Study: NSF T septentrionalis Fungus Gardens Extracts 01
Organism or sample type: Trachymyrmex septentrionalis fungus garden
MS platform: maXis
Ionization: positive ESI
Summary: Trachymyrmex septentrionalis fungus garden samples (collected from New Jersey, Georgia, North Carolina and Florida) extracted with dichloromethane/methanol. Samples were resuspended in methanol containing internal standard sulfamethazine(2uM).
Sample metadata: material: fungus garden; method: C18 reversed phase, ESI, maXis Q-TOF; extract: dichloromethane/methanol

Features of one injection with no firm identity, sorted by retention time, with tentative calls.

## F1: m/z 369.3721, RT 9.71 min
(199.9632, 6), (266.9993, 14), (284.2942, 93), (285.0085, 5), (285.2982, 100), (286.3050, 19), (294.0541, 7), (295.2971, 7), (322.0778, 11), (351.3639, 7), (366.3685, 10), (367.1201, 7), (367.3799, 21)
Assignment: Ion formula probably C24H49O2+. Much of the strong signal is not assigned to this ion.

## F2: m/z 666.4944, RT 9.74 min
(216.1382, 22) C14H18NO+, (234.1509, 10), (244.1335, 46) C15H18NO2+, (262.1432, 59) C15H20NO3+, (263.1424, 15) C19H19O+, (272.1253, 25) C13H20O6+•, (280.1562, 35), (288.1199, 21) C13H20O7+•, (290.1390, 49) C16H20NO4+, (308.1501, 100) C16H22NO5+, (309.1508, 16), (326.1602, 19) C16H24NO6+, (480.3282, 11), (664.4793, 9)
Assignment: Ion formula probably C38H68NO8+. This ion alone may not settle the call.

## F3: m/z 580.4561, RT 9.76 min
(190.0906, 7), (190.1196, 12), (192.1397, 32), (193.0829, 5), (218.1193, 17), (220.0974, 17) C12H14NO3+, (236.1262, 19), (238.1045, 7), (254.1371, 5), (262.1078, 27) C14H16NO4+, (263.1187, 7), (264.1223, 100) C14H18NO4+, (265.1280, 9), (282.1317, 7)
Assignment: Ion formula probably C34H62NO6+. This ion alone may not settle the call.

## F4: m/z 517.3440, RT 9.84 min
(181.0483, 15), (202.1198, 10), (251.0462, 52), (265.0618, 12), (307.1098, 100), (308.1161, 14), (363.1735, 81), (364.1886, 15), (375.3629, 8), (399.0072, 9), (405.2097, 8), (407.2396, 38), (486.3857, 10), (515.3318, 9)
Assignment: Ion formula C31H50O4P+; adduct and structure open. A better scan would help confirm this.

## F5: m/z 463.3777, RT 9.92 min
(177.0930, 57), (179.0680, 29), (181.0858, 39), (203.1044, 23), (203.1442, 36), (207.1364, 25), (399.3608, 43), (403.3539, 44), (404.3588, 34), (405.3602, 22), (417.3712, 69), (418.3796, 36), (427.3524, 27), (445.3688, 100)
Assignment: Ion formula C29H51O4+; adduct and structure open.

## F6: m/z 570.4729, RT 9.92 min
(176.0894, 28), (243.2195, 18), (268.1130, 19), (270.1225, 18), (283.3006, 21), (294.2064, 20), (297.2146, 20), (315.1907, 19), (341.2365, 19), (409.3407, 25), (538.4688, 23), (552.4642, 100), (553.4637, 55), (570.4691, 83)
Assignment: Ion formula probably C33H64NO6+.

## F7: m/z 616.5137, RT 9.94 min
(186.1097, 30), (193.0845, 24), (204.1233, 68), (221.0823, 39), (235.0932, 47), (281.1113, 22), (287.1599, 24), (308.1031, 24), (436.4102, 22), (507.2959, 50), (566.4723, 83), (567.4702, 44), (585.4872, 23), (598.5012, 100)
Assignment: Ion formula probably C35H70NO7+.

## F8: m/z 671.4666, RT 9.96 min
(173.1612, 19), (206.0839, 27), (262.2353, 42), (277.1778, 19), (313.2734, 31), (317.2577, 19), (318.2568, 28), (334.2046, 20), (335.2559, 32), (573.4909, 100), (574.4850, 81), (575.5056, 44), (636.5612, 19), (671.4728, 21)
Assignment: Ion formula probably C37H68O8P+. A better scan would help confirm this.

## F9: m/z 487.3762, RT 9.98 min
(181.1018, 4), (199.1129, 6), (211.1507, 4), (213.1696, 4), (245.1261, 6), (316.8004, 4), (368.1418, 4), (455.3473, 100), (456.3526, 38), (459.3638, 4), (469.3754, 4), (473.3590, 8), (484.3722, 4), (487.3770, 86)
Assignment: Ion formula probably C31H51O4+. A better scan would help confirm this. Much of the strong signal is not assigned to this ion.

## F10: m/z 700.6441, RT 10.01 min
(252.2702, 8), (264.2679, 48) C18H34N+, (265.2569, 21), (282.2788, 100) C18H36NO+, (283.2842, 18), (300.2898, 37) C18H38NO2+, (301.2926, 11), (318.3037, 7), (646.6130, 19) C42H80NO3+ (loss of 3 H2O), (647.6156, 7), (664.6252, 34) C42H82NO4+ (loss of 2 H2O), (665.6260, 14), (682.6349, 66) C42H84NO5+ (loss of H2O), (683.6321, 28)
Assignment: Likely formula C42H85NO6 ([M+H]+, ion C42H86NO6+).

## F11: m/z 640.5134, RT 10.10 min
(177.0956, 7), (184.0614, 13), (185.0665, 6), (202.0681, 11), (258.1328, 7) C12H20NO5+, (268.2217, 7), (285.2262, 8), (296.1848, 100) C16H26NO4+, (297.1903, 18), (299.1371, 6), (314.1917, 19), (332.2072, 7) C16H30NO6+, (423.3622, 8), (424.3681, 10)
Assignment: Ion formula probably C37H70NO7+. A better scan would help confirm this.

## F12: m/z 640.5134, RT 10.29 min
(184.0603, 29) C8H10NO4+, (202.0717, 98) C8H12NO5+, (211.0578, 14), (213.0757, 48) C10H13O5+, (229.0701, 23) C10H13O6+, (268.1899, 62) C15H26NO3+, (269.1929, 14), (286.2008, 15) C15H28NO4+, (296.1854, 68) C16H26NO4+, (297.1880, 22), (314.1961, 100) C16H28NO5+, (315.2008, 18), (398.3246, 47) C23H44NO4+, (426.3186, 40)
Assignment: Likely formula C37H69NO7 ([M+H]+, ion C37H70NO7+).

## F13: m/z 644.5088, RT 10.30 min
(183.0651, 4), (185.0793, 3), (193.0504, 12), (195.0630, 6), (211.0599, 8) C10H11O5+, (213.0759, 100) C10H13O5+, (214.0814, 9), (229.0732, 5), (235.0596, 5) C12H11O5+, (253.0734, 6), (296.1864, 2), (325.1990, 3), (423.1895, 2), (535.3240, 5)
Assignment: Ion formula probably C36H70NO8+. A better scan would help confirm this.

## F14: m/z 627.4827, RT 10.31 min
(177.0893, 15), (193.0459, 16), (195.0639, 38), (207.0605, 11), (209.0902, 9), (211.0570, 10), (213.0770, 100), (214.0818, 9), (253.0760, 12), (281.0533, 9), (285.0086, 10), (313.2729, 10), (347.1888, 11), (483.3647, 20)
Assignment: Ion formula probably C36H67O8+. This ion alone may not settle the call.

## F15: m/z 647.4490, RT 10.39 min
(193.0484, 6) C10H9O4+, (211.0605, 22) C10H11O5+, (213.0706, 20) C17H9+, (214.0801, 6), (363.1732, 5), (474.2948, 16) C26H43NaO6+•, (475.3025, 19) C26H44NaO6+, (476.3003, 7), (535.3233, 36) C28H48NaO8+, (536.3257, 9), (587.4279, 30) C34H60NaO6+ (loss of C2H4O2), (588.4354, 9), (589.4473, 6) C36H61O6+ (loss of H3NaO2), (647.4477, 100) C36H64NaO8+ (precursor)
Assignment: Likely formula C36H64O8 ([M+Na]+, ion C36H64NaO8+).

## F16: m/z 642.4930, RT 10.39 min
(175.0398, 5) C10H7O3+, (193.0491, 14) C10H9O4+, (195.0670, 4), (211.0608, 100) C10H11O5+, (212.0622, 14), (213.0762, 20) C10H13O5+, (229.0727, 18) C13H11NO3+•, (277.1910, 3), (333.2009, 2), (384.2265, 3), (391.2833, 3), (459.4556, 3), (640.9118, 3), (642.4861, 3) C36H68NO8+ (precursor)
Assignment: Likely formula C36H64O8 ([M+NH4]+, ion C36H68NO8+). This ion alone may not settle the call.

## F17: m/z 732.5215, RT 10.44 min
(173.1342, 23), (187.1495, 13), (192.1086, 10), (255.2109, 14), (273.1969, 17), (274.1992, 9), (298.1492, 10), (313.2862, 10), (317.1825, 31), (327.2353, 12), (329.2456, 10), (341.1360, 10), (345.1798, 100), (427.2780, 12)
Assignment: Ion formula probably C46H70NO6+. A better scan would help confirm this. Much of the strong signal is not assigned to this ion.

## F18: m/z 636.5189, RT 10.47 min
(190.1285, 10), (192.1351, 24), (216.1017, 12) C13H14NO2+, (218.1133, 16), (220.0958, 46) C12H14NO3+, (221.1003, 10), (225.0777, 9), (234.1143, 10), (236.1268, 29) C13H18NO3+, (254.1387, 10) C13H20NO4+, (262.1069, 82) C14H16NO4+, (263.1101, 21), (264.1230, 100) C14H18NO4+, (280.1189, 15) C14H18NO5+
Assignment: Ion formula probably C38H70NO6+. A better scan would help confirm this.

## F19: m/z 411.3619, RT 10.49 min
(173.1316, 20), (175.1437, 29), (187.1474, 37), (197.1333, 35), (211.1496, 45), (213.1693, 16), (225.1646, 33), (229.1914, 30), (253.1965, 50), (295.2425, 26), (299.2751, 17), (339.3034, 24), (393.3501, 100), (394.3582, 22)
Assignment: Likely formula C29H46O ([M+H]+, ion C29H47O+).

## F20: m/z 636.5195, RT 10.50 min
(190.1242, 28), (191.1250, 4), (192.1373, 21) C12H18NO+, (218.1163, 16) C13H16NO2+, (225.0740, 4), (236.1284, 8) C13H18NO3+, (237.1237, 4), (246.1104, 8), (262.1037, 10), (264.1230, 100) C14H18NO4+, (265.1253, 10), (266.1300, 4), (282.1351, 9), (633.5102, 5)
Assignment: Ion formula probably C38H70NO6+. A better scan would help confirm this.

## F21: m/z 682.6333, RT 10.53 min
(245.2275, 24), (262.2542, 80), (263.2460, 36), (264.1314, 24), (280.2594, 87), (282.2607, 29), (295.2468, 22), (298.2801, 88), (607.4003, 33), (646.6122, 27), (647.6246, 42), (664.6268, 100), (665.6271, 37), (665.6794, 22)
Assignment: Ion formula C42H84NO5+; adduct and structure open. Much of the strong signal is not assigned to this ion.

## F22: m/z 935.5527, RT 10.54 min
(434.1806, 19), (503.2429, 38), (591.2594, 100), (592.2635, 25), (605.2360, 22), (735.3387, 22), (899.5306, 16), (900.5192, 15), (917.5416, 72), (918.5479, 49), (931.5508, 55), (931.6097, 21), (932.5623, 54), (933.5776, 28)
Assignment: Precursor loses H2O to 917.5416, 2 H2O to 899.5306. No formula scored well. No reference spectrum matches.

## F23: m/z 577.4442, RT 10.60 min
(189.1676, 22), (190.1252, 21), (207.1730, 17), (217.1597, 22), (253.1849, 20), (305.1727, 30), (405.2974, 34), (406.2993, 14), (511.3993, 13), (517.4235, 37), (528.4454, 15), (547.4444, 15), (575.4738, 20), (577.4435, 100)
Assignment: Ion formula probably C35H61O6+.

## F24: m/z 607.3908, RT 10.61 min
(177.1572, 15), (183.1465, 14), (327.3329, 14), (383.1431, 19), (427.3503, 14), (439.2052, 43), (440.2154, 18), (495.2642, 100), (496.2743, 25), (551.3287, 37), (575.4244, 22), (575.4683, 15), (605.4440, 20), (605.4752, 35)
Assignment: Ion formula probably C38H56O4P+.

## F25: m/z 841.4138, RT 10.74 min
(205.1171, 8), (219.1780, 11), (291.0785, 14), (415.1759, 20) C23H27O7+, (417.2415, 11) C28H33O3+, (458.1854, 21) C32H26O3+•, (471.2376, 10) C27H35O7+, (563.2252, 100) C32H35O9+, (564.2302, 40), (567.8177, 12), (619.2925, 68) C36H43O9+, (620.2935, 43), (769.3779, 10), (839.5996, 11)
Assignment: [M+H]+ of C49H60O12; best candidate, uncertain: CC(C)(C)c1cc(CCC(=O)OCC(COC(=O)CCc2ccc(O)cc2)(COC(=O)CCc2ccc(O)cc2)COC(=O)CCc2ccc(O)cc2)cc(C(C)(C)C)c1O. A better scan would help confirm this.
Possible structures for C49H60O12 [M+H]+ (probability): 0.59 CC(C)(C)c1cc(CCC(=O)OCC(COC(=O)CCc2ccc(O)cc2)(COC(=O)CCc2ccc(O)cc2)COC(=O)CCc2ccc(O)cc2)cc(C(C)(C)C)c1O; 0.41 not listed

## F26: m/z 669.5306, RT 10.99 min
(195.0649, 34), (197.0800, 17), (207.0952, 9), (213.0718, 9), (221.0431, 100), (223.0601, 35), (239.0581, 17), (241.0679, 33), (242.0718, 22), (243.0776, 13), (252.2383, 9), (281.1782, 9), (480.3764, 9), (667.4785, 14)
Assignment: Ion formula probably C39H73O8+. This ion alone may not settle the call.

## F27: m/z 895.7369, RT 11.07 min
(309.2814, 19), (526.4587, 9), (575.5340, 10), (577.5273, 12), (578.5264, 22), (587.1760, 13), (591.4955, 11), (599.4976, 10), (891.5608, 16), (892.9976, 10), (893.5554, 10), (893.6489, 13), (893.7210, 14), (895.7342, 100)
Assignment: Ion formula probably C55H100NaO7+. This ion alone may not settle the call.

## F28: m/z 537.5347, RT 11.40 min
(230.0370, 4), (281.2897, 17), (282.2792, 100) C18H36NO+, (283.2841, 12), (287.1207, 5), (299.3154, 18), (300.3090, 6), (301.3016, 4), (482.3231, 7), (506.4507, 8), (534.4700, 4)
Assignment: [M+H]+ of C34H68N2O2; a weak lead is N-[2-(hexadecanoylamino)ethyl]hexadecanamide, CCCCCCCCCCCCCCCC(=O)NCCNC(=O)CCCCCCCCCCCCCCC or something close to it. Class: Fatty Acyls. A better scan would help confirm this.
Possible structures for C34H68N2O2 [M+H]+ (probability): 0.53 N-[2-(hexadecanoylamino)ethyl]hexadecanamide, CCCCCCCCCCCCCCCC(=O)NCCNC(=O)CCCCCCCCCCCCCCC; 0.47 not listed

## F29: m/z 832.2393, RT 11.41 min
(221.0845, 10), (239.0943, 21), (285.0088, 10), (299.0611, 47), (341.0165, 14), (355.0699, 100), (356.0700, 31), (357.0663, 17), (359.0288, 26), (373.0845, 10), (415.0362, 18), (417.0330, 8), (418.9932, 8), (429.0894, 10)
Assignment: Reads as siloxane background ion.
